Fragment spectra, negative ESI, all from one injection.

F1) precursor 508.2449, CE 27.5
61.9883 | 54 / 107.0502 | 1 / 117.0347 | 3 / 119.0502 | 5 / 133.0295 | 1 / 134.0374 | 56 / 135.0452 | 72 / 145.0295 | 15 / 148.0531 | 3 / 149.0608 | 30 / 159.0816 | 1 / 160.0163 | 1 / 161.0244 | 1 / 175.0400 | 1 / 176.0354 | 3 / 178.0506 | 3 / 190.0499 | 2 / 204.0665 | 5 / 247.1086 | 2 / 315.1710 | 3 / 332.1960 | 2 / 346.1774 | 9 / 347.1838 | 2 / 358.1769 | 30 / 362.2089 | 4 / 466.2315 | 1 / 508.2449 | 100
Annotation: Ion formula probably C28H34N3O6-. Estimated probability 0.82.
Annotated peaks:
- 119.0502 = C8H7O-
- 134.0374 = C8H6O2-•
- 135.0452 = C8H7O2-
- 145.0295 = C9H5O2-
- 149.0608 = C9H9O2-
- 176.0354 = C9H6NO3-
- 204.0665 = C11H10NO3-
- 315.1710 = C18H23N2O3- (loss of C10H11NO3)
- 346.1774 = C18H24N3O4- (loss of C10H10O2)
- 358.1769 = C19H24N3O4- (loss of C9H10O2)
- 362.2089 = C19H28N3O4- (loss of C9H6O2)
- 508.2449 = C28H34N3O6- precursor

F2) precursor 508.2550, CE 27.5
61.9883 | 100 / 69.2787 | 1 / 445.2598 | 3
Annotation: Ion formula probably C26H38NO9-. Estimated probability 0.50.

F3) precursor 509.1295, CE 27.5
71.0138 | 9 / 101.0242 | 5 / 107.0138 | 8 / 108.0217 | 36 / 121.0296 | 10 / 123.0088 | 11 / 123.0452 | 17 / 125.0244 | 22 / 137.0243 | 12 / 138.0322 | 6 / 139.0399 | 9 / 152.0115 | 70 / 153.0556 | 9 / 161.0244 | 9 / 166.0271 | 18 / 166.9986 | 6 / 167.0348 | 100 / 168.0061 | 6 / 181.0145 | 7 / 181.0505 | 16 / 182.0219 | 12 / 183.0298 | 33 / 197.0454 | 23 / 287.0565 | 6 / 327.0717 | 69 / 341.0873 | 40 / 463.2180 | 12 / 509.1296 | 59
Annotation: Tentatively COc1cc(C(=O)O)ccc1OC1OC(COC(=O)c2cc(OC)c(O)c(OC)c2)C(O)C(O)C1O or a related isomer (C23H26O13, [M-H]-). Likely class: Tannins. Estimated probability 0.52.
Annotated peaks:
- 71.0138 = C3H3O2-
- 101.0242 = C4H5O3-
- 108.0217 = C6H4O2-•
- 121.0296 = C7H5O2-
- 123.0452 = C7H7O2-
- 125.0244 = C6H5O3-
- 137.0243 = C7H5O3-
- 139.0399 = C7H7O3-
- 152.0115 = C7H4O4-•
- 153.0556 = C8H9O3-
- 161.0244 = C9H5O3-
- 166.0271 = C8H6O4-•
- 167.0348 = C8H7O4-
- 181.0145 = C8H5O5-
- 181.0505 = C9H9O4-
- 182.0219 = C8H6O5-•
- 183.0298 = C8H7O5-
- 197.0454 = C9H9O5-
- 287.0565 = C15H11O6-
- 327.0717 = C14H15O9- (loss of C9H10O4)
- 341.0873 = C15H17O9- (loss of C8H8O4)
- 509.1296 = C23H25O13- precursor
Chance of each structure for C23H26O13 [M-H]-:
- 39% COc1cc(C(=O)O)ccc1OC1OC(COC(=O)c2cc(OC)c(O)c(OC)c2)C(O)C(O)C1O
- 61% not listed

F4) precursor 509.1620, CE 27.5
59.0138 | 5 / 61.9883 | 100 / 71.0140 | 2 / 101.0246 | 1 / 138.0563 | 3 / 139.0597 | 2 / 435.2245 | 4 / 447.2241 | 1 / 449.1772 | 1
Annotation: Tentative formulas, best first: C19H29N2O14- (score 0.87, explains 80%).

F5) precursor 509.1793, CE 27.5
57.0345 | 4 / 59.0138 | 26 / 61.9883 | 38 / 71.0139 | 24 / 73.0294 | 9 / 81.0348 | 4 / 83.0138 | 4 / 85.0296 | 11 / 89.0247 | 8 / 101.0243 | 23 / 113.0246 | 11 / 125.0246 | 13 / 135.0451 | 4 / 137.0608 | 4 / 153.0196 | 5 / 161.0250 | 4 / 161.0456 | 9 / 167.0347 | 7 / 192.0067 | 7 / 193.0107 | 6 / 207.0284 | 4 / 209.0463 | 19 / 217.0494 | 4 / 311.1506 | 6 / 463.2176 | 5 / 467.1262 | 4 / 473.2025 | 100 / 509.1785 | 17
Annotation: Neutral losses: HCl to 473.2025. Low-mass fragments fit 161.0456 C6H9O5-, 125.0246 C6H5O3-, 113.0246 C5H5O3-, 101.0243 C4H5O3-, 89.0247 C3H5O3-, 85.0296 C4H5O2-, 73.0294 C3H5O2-, 71.0139 C3H3O2-, 59.0138 C2H3O2-.

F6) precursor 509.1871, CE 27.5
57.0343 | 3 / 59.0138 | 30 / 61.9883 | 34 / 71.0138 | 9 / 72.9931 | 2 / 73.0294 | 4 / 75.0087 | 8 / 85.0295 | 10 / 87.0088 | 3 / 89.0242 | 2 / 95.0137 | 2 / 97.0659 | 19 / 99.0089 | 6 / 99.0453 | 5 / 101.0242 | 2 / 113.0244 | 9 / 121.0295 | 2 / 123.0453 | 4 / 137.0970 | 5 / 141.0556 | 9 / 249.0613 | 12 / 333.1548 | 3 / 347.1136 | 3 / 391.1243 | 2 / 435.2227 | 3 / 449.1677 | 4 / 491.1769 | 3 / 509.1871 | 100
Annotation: Ion formula probably C21H33O14-. Estimated probability 0.68.
Annotated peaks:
- 57.0343 = C3H5O-
- 59.0138 = C2H3O2-
- 71.0138 = C3H3O2-
- 72.9931 = C2HO3-
- 73.0294 = C3H5O2-
- 75.0087 = C2H3O3-
- 85.0295 = C4H5O2-
- 87.0088 = C3H3O3-
- 89.0242 = C3H5O3-
- 95.0137 = C5H3O2-
- 97.0659 = C6H9O-
- 99.0089 = C4H3O3-
- 99.0453 = C5H7O2-
- 101.0242 = C4H5O3-
- 113.0244 = C5H5O3-
- 121.0295 = C7H5O2-
- 123.0453 = C7H7O2-
- 137.0970 = C9H13O-
- 141.0556 = C7H9O3-
- 249.0613 = C9H13O8-
- 333.1548 = C15H25O8- (loss of C6H8O6)
- 347.1136 = C18H19O7- (loss of C3H14O7)
- 391.1243 = C16H23O11- (loss of C5H10O3)
- 449.1677 = C19H29O12- (loss of C2H4O2)
- 491.1769 = C21H31O13- (loss of H2O)
- 509.1871 = C21H33O14- precursor

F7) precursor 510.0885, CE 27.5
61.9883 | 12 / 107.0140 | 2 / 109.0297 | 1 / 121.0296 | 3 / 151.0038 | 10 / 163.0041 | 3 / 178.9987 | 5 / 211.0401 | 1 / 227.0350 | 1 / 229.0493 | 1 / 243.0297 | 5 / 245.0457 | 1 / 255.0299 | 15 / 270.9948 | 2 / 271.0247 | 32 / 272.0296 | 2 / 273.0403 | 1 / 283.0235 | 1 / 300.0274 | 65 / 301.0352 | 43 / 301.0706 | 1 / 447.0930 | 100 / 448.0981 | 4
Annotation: Ion formula probably C21H20NO14-. Estimated probability 0.58.
Annotated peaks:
- 243.0297 = C13H7O5-
- 300.0274 = C15H8O7-•
- 301.0352 = C15H9O7-

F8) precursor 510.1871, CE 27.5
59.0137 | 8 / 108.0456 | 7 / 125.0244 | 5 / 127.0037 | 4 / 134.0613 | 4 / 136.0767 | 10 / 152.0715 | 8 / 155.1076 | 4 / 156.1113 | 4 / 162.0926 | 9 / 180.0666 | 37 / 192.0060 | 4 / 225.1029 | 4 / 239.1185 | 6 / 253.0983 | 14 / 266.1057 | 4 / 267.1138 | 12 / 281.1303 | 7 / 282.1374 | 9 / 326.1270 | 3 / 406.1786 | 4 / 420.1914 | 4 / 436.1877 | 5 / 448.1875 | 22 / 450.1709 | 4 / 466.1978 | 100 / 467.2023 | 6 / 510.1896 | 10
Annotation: Neutral losses: CO2 to 466.1978. Low-mass fragments fit 152.0715 C8H10NO2-, 136.0767 C8H10NO-, 125.0244 C6H5O3-, 108.0456 C6H6NO-, 59.0137 C2H3O2-.

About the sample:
Organism listed for the study: Ardisia japonica
Mass spectrometer: Q Exactive
Study: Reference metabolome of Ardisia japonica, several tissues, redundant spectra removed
